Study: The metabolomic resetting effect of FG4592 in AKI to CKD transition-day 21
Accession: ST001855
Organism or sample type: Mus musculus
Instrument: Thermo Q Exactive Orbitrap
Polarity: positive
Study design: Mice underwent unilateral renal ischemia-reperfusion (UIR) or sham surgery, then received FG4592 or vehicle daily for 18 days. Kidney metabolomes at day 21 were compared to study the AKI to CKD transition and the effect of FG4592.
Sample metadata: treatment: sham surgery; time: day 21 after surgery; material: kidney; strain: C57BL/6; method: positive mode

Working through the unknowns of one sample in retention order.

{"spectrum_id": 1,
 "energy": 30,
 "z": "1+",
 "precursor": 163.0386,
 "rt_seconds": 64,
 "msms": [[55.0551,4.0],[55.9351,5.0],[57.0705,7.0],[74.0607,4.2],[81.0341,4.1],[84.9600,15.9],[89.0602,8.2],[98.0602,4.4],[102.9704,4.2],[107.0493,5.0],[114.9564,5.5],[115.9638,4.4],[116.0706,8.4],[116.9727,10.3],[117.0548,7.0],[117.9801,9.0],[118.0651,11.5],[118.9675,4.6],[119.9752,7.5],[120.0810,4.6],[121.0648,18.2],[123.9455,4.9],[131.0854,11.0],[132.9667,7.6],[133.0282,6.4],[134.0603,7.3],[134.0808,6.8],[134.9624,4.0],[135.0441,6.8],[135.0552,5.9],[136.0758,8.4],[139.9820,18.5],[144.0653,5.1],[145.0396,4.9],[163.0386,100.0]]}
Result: Precursor loses CO to 135.0441, CH2O to 133.0282, C2H7N to 117.9801. Small ions: 116.0706 C5H10NO2+, 107.0493 C7H7O+, 98.0602 C5H8NO+, 89.0602 C4H9O2+, 74.0607 C3H8NO+. The spectrum may be mixed.

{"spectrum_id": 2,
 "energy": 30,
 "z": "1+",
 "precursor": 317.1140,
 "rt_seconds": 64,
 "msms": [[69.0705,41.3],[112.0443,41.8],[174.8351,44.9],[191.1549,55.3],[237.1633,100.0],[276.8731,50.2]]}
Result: Tentative composition C16H22KO4+. This ion alone may not settle the call. Much of the strong signal is not assigned to this ion.

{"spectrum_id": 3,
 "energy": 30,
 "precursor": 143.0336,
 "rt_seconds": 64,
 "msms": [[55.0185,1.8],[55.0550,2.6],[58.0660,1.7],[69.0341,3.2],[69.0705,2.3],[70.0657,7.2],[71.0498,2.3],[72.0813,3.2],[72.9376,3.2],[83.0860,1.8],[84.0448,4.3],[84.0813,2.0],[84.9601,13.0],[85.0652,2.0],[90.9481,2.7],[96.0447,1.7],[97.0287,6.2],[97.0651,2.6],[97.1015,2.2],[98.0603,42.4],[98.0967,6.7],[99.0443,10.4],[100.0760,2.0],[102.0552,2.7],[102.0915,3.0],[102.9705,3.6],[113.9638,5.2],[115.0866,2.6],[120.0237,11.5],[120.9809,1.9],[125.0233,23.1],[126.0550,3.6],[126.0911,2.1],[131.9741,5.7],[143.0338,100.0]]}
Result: Precursor loses H2O to 125.0233, CO2 to 99.0443, CH2O2 to 97.0287. Small ions: 125.0233 C6H5O3+, 99.0443 C5H7O2+, 97.0287 C5H5O2+, 71.0498 C4H7O+, 69.0341 C4H5O+.
